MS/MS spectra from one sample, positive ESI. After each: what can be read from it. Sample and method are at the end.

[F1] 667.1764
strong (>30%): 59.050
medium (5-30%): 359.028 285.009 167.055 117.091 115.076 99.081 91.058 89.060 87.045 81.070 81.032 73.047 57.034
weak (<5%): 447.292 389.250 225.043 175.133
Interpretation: Low-mass fragments fit 117.091 C6H13O2+, 115.076 C6H11O2+, 99.081 C6H11O+, 89.060 C4H9O2+, 87.045 C4H7O2+, 81.070 C6H9+, 59.050 C3H7O+, 57.034 C3H5O+. No confident formula. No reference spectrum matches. tR 64.7 min.

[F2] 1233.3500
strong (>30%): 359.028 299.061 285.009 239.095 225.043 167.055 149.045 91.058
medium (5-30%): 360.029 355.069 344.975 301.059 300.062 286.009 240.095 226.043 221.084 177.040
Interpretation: Likely siloxane background ion. Confidence 0.95. tR 64.8 min.

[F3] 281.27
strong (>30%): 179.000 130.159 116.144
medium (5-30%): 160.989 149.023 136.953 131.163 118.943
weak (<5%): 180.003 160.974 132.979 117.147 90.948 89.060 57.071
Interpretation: Low-mass fragments fit 130.159 C8H20N+, 116.144 C7H18N+. No confident formula. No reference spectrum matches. tR 64.8 min.

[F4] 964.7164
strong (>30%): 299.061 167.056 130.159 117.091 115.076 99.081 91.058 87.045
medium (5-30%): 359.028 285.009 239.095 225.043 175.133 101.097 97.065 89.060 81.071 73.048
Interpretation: Low-mass fragments fit 130.159 C8H20N+, 117.091 C6H13O2+, 115.076 C6H11O2+, 101.097 C6H13O+, 99.081 C6H11O+, 97.065 C6H9O+, 89.060 C4H9O2+, 87.045 C4H7O2+, 81.071 C6H9+. No confident formula. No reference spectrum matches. tR 64.9 min.

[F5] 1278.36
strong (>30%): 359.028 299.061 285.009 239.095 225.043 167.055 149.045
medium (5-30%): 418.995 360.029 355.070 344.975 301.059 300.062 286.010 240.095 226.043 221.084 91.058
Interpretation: Likely siloxane background ion. Confidence 0.95. tR 64.9 min.

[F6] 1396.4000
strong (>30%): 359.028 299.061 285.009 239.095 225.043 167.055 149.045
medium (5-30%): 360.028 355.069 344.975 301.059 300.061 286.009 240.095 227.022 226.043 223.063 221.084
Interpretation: Likely siloxane background ion. Confidence 0.95. tR 65.0 min.

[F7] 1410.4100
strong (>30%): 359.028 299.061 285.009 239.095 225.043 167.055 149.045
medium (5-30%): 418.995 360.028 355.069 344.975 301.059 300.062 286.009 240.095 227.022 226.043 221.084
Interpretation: Likely siloxane background ion. Confidence 0.95. tR 65.0 min.

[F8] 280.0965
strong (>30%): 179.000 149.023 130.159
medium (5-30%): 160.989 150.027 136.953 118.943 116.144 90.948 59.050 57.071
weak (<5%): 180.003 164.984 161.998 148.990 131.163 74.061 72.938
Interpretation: Low-mass fragments fit 116.144 C7H18N+, 59.050 C3H7O+, 57.071 C4H9+. No confident formula. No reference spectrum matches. tR 65.1 min.

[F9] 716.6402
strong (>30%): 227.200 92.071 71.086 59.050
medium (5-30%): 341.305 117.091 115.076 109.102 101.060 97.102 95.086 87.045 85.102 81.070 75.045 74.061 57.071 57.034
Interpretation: Low-mass fragments fit 117.091 C6H13O2+, 115.076 C6H11O2+, 109.102 C8H13+, 101.060 C5H9O2+, 97.102 C7H13+, 95.086 C7H11+, 92.071 C3H10NO2+, 87.045 C4H7O2+, 85.102 C6H13+, 81.070 C6H9+, 75.045 C3H7O2+, 74.061 C3H8NO+, 71.086 C5H11+, 59.050 C3H7O+, 57.071 C4H9+, 57.034 C3H5O+. No confident formula. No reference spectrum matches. tR 65.1 min.

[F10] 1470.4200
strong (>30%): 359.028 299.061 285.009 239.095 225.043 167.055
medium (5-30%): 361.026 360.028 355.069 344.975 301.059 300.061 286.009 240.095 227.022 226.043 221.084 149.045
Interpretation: Likely siloxane background ion. Confidence 0.95. tR 65.1 min.

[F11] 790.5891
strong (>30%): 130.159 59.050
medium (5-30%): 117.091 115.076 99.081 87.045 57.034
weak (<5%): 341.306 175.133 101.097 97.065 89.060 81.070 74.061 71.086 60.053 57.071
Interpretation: Low-mass fragments fit 130.159 C8H20N+, 117.091 C6H13O2+, 115.076 C6H11O2+, 99.081 C6H11O+, 87.045 C4H7O2+, 59.050 C3H7O+, 57.034 C3H5O+. No confident formula. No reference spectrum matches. tR 65.1 min.

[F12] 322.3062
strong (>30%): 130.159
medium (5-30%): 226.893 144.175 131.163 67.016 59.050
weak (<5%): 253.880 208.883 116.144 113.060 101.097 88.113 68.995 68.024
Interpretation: Low-mass fragments fit 144.175 C9H22N+, 130.159 C8H20N+, 59.050 C3H7O+. No confident formula. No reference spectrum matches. tR 65.1 min.

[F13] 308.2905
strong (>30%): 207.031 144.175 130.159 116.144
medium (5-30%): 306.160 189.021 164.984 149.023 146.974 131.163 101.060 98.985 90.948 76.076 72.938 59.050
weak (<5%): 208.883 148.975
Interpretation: Low-mass fragments fit 144.175 C9H22N+, 130.159 C8H20N+, 116.144 C7H18N+, 101.060 C5H9O2+, 76.076 C3H10NO+, 59.050 C3H7O+. No confident formula. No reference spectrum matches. tR 65.1 min.

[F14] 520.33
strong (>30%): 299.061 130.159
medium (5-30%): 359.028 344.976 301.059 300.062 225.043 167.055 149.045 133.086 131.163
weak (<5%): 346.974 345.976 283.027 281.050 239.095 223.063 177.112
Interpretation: Likely siloxane background ion. This scan alone may not settle the call. Confidence 0.93. tR 65.2 min.

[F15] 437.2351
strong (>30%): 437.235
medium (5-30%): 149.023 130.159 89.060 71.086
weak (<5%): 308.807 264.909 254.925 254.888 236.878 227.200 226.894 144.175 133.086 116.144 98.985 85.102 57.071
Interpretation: Low-mass fragments fit 144.175 C9H22N+, 130.159 C8H20N+, 116.144 C7H18N+, 89.060 C4H9O2+, 85.102 C6H13+, 71.086 C5H11+, 57.071 C4H9+. No confident formula. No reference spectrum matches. tR 65.2 min.

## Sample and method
Source: Theonella swinhoei
MS platform: Q Exactive
Preparation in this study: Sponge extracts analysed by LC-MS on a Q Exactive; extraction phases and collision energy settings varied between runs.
Dataset: Theonella swinhoei (white chemotype)
Accession: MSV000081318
